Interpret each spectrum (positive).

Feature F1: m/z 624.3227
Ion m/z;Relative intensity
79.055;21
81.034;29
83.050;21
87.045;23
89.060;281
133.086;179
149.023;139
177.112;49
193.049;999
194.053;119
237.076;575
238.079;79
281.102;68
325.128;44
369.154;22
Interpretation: Tentatively O=C(OCCOCCOCCOCCOCCO)c1ccc(C(=O)OCCOCCOCCOCCOCCO)cc1 or a related isomer (C28H46O14, [M+NH4]+). Class: Benzene and substituted derivatives. Eluted at 3.2 min.
Assigned peaks: 325.128 C16H21O7+; 281.102 C14H17O6+; 237.076 C12H13O5+; 193.049 C10H9O4+; 177.112 C8H17O4+; 149.023 C8H5O3+; 89.060 C4H9O2+
Structure candidates for C28H46O14 [M+NH4]+, most likely first: O=C(OCCOCCOCCOCCOCCO)c1ccc(C(=O)OCCOCCOCCOCCOCCO)cc1 0.33; O=C(OCCOCCOCCOCCOCCO)c1ccccc1C(=O)OCCOCCOCCOCCOCCO (in silico) 0.04; something else 0.63

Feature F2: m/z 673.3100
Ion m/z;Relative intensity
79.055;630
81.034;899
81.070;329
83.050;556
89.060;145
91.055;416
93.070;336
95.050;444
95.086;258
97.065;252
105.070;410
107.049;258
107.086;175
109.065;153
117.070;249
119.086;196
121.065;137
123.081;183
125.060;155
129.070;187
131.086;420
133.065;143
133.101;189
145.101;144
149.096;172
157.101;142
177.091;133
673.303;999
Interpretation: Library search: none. Ranked ion formulas (unconfirmed): C25H53O20+, score 0.13. Small ions: 157.101 C12H13+, 145.101 C11H13+, 131.086 C10H11+, 129.070 C10H9+, 119.086 C9H11+, 117.070 C9H9+, 109.065 C7H9O+, 107.086 C8H11+, 107.049 C7H7O+, 105.070 C8H9+, 97.065 C6H9O+, 95.086 C7H11+, 95.050 C6H7O+, 93.070 C7H9+, 91.055 C7H7+, 89.060 C4H9O2+, 83.050 C5H7O+, 81.070 C6H9+, 81.034 C5H5O+, 79.055 C6H7+. Eluted at 3.2 min.

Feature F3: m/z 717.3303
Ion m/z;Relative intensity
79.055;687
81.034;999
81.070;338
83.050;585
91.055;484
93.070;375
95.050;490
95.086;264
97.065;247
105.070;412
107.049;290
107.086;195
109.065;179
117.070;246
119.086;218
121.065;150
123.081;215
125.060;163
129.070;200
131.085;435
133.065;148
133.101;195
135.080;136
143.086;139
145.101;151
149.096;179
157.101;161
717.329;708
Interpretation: C32H54NaO16+; most likely C32H54O16 as [M+Na]+. No structure assigned. Another ion of the same compound would help confirm this. Eluted at 3.3 min.
Assigned peaks: 717.329 C32H54NaO16+ (precursor); 157.101 C12H13+; 149.096 C10H13O+; 145.101 C11H13+; 143.086 C11H11+; 135.080 C9H11O+; 133.065 C9H9O+; 131.085 C10H11+; 129.070 C10H9+; 125.060 C7H9O2+; 123.081 C8H11O+; 121.065 C8H9O+; 119.086 C9H11+; 117.070 C9H9+; 109.065 C7H9O+; 107.086 C8H11+; 107.049 C7H7O+; 105.070 C8H9+; 97.065 C6H9O+; 95.086 C7H11+; 95.050 C6H7O+; 93.070 C7H9+; 91.055 C7H7+; 83.050 C5H7O+; 81.070 C6H9+; 81.034 C5H5O+; 79.055 C6H7+

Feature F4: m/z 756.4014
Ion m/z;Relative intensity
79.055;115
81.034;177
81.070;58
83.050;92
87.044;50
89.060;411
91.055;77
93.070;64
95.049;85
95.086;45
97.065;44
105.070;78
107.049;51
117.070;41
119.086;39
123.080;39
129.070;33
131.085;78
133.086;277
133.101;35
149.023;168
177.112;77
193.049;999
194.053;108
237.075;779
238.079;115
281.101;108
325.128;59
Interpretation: C34H62NO17+; most likely C34H58O17 as [M+NH4]+. No structure assigned. Eluted at 3.3 min.
Assigned peaks: 325.128 C16H21O7+; 281.101 C14H17O6+; 237.075 C12H13O5+; 193.049 C10H9O4+; 177.112 C8H17O4+; 149.023 C8H5O3+; 131.085 C10H11+; 117.070 C9H9+; 107.049 C7H7O+; 105.070 C8H9+; 97.065 C6H9O+; 95.086 C7H11+; 95.049 C6H7O+; 93.070 C7H9+; 91.055 C7H7+; 89.060 C4H9O2+; 87.044 C4H7O2+; 83.050 C5H7O+; 81.070 C6H9+; 81.034 C5H5O+; 79.055 C6H7+

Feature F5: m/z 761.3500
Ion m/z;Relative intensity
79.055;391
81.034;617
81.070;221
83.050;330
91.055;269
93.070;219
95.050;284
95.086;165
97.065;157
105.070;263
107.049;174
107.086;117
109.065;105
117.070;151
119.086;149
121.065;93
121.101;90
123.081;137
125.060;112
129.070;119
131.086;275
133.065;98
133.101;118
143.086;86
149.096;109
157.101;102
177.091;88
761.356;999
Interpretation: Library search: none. No confident formula. Small ions: 157.101 C12H13+, 143.086 C11H11+, 131.086 C10H11+, 129.070 C10H9+, 119.086 C9H11+, 117.070 C9H9+, 109.065 C7H9O+, 107.086 C8H11+, 107.049 C7H7O+, 105.070 C8H9+, 97.065 C6H9O+, 95.086 C7H11+, 95.050 C6H7O+, 93.070 C7H9+, 91.055 C7H7+, 83.050 C5H7O+, 81.070 C6H9+, 81.034 C5H5O+, 79.055 C6H7+. Eluted at 3.3 min.

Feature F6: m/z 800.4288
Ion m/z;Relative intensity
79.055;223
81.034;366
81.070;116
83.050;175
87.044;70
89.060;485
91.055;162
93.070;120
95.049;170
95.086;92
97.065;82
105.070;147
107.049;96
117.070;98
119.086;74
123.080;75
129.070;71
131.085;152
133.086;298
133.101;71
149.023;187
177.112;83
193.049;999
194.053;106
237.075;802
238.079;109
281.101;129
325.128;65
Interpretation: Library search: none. No confident formula. Small ions: 131.085 C10H11+, 129.070 C10H9+, 119.086 C9H11+, 117.070 C9H9+, 105.070 C8H9+, 97.065 C6H9O+, 95.086 C7H11+, 95.049 C6H7O+, 93.070 C7H9+, 91.055 C7H7+, 89.060 C4H9O2+, 87.044 C4H7O2+, 83.050 C5H7O+, 81.070 C6H9+, 81.034 C5H5O+, 79.055 C6H7+. Eluted at 3.3 min.

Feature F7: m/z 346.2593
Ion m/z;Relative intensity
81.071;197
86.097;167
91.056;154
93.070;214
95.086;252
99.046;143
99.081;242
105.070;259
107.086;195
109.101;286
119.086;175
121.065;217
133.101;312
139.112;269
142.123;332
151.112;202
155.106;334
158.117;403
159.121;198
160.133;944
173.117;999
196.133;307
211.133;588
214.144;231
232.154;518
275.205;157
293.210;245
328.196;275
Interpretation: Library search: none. Ranked ion formulas (unconfirmed): C18H36NO5+, score 0.50. If C18H36NO5+: peaks explained: 293.210 C18H29O3+, 232.154 C11H22NO4+, 214.144 C11H20NO3+, 173.117 C9H17O3+, 160.133 C8H18NO2+, 158.117 C8H16NO2+, 155.106 C9H15O2+, 151.112 C10H15O+, 142.123 C8H16NO+, 139.112 C9H15O+, 121.065 C8H9O+, 119.086 C9H11+, 109.101 C8H13+, 107.086 C8H11+, 105.070 C8H9+, 99.081 C6H11O+, 95.086 C7H11+, 93.070 C7H9+, 86.097 C5H12N+. Eluted at 3.4 min.

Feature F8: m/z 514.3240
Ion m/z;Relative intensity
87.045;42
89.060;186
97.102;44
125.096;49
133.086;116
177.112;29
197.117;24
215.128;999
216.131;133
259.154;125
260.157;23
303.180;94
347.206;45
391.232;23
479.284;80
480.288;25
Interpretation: C23H48NO11+; most likely C23H44O11 as [M+NH4]+. No structure assigned. Eluted at 3.4 min.
Assigned peaks: 479.284 C23H43O10+; 259.154 C13H23O5+; 215.128 C11H19O4+; 125.096 C8H13O+; 97.102 C7H13+; 89.060 C4H9O2+; 87.045 C4H7O2+

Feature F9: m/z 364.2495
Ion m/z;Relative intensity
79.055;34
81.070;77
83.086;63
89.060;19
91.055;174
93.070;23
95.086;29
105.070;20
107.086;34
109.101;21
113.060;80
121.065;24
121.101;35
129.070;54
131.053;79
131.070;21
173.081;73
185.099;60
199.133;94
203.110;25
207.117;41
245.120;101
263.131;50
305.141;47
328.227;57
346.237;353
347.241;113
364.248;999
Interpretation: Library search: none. No confident formula. Small ions: 129.070 C10H9+, 113.060 C6H9O2+, 109.101 C8H13+, 107.086 C8H11+, 105.070 C8H9+, 95.086 C7H11+, 93.070 C7H9+, 91.055 C7H7+, 89.060 C4H9O2+, 83.086 C6H11+, 81.070 C6H9+, 79.055 C6H7+. Eluted at 3.4 min.

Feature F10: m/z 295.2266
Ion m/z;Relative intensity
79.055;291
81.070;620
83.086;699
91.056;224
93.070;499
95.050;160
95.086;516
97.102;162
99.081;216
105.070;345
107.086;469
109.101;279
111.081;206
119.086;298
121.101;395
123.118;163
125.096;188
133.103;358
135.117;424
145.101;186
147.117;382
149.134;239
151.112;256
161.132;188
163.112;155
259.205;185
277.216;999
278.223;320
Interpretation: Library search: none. No confident formula. Mass differences fit H2O to 277.216. Small ions: 161.132 C12H17+, 147.117 C11H15+, 135.117 C10H15+, 119.086 C9H11+, 109.101 C8H13+, 107.086 C8H11+, 105.070 C8H9+, 99.081 C6H11O+, 97.102 C7H13+, 95.086 C7H11+, 95.050 C6H7O+, 93.070 C7H9+, 83.086 C6H11+, 81.070 C6H9+, 79.055 C6H7+. Eluted at 3.4 min.

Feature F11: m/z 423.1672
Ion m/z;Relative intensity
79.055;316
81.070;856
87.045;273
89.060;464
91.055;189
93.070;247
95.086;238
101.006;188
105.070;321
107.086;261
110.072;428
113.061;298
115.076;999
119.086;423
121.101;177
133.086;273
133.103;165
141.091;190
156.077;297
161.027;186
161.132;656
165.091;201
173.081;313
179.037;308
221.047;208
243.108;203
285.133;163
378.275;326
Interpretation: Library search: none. No confident formula. Small ions: 161.132 C12H17+, 156.077 C6H10N3O2+, 119.086 C9H11+, 115.076 C6H11O2+, 110.072 C5H8N3+, 107.086 C8H11+, 105.070 C8H9+, 95.086 C7H11+, 93.070 C7H9+, 91.055 C7H7+, 89.060 C4H9O2+, 87.045 C4H7O2+, 81.070 C6H9+, 79.055 C6H7+. Eluted at 3.4 min.

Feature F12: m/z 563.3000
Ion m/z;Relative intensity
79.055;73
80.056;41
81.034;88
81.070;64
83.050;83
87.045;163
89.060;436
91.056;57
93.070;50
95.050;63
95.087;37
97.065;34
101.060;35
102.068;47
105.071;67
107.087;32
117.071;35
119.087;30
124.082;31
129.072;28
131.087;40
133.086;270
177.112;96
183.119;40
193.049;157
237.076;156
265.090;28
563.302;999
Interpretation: C25H48NaO12+; most likely C25H48O12 as [M+Na]+. No structure assigned. Another ion of the same compound would help confirm this. Eluted at 3.4 min.
Assigned peaks: 563.302 C25H48NaO12+ (precursor); 265.090 C8H18NaO8+; 237.076 C12H13O5+; 193.049 C10H9O4+; 177.112 C8H17O4+; 101.060 C5H9O2+; 97.065 C6H9O+; 95.050 C6H7O+; 93.070 C7H9+; 89.060 C4H9O2+; 87.045 C4H7O2+; 83.050 C5H7O+; 81.070 C6H9+; 81.034 C5H5O+; 79.055 C6H7+

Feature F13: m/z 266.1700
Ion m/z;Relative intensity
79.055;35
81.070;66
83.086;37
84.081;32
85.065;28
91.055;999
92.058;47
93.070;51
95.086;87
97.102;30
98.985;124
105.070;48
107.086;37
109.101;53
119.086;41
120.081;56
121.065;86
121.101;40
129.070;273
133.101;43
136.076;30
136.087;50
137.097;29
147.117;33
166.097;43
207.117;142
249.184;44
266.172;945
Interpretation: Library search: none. Ranked ion formulas (unconfirmed): C10H24N3O5+, score 0.13. Small ions: 136.087 C7H10N3+, 120.081 C8H10N+, 109.101 C8H13+, 95.086 C7H11+, 93.070 C7H9+, 91.055 C7H7+, 81.070 C6H9+. Eluted at 3.4 min.

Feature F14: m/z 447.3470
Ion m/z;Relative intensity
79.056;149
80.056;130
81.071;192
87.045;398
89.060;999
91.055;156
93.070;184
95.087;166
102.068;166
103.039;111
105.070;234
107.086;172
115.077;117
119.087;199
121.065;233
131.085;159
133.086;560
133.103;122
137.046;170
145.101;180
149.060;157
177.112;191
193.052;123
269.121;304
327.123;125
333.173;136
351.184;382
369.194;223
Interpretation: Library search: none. No confident formula. Small ions: 145.101 C11H13+, 137.046 C5H5N4O+, 131.085 C10H11+, 107.086 C8H11+, 105.070 C8H9+, 103.039 C4H7O3+, 93.070 C7H9+, 91.055 C7H7+, 89.060 C4H9O2+, 87.045 C4H7O2+. Eluted at 3.4 min.

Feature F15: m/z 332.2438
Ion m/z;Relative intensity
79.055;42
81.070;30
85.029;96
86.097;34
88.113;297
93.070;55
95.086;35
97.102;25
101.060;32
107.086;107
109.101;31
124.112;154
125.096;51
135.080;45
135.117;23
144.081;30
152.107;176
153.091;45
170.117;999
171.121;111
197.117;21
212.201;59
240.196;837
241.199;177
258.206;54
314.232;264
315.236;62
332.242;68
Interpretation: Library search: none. Ranked ion formulas (unconfirmed): C17H34NO5+, score 0.78. If right, neutral C17H33NO5, [M+H]+. If C17H34NO5+: peaks explained: 314.232 C17H32NO4+, 258.206 C14H28NO3+, 240.196 C14H26NO2+, 212.201 C13H26NO+, 170.117 C9H16NO2+, 153.091 C9H13O2+, 152.107 C9H14NO+, 135.080 C9H11O+, 125.096 C8H13O+, 124.112 C8H14N+, 107.086 C8H11+, 93.070 C7H9+, 88.113 C5H14N+, 85.029 C4H5O2+, 79.055 C6H7+. Eluted at 3.5 min.

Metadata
Organism or sample type: Homo sapiens
MS platform: Q Exactive
Study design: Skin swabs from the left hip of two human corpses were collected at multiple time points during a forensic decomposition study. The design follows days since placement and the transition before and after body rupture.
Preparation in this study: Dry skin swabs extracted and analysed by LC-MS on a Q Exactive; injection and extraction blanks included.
Run details: material: skin swab, left hip (dry swab); time: 14 days since placement; clinical group: post rupture
Title: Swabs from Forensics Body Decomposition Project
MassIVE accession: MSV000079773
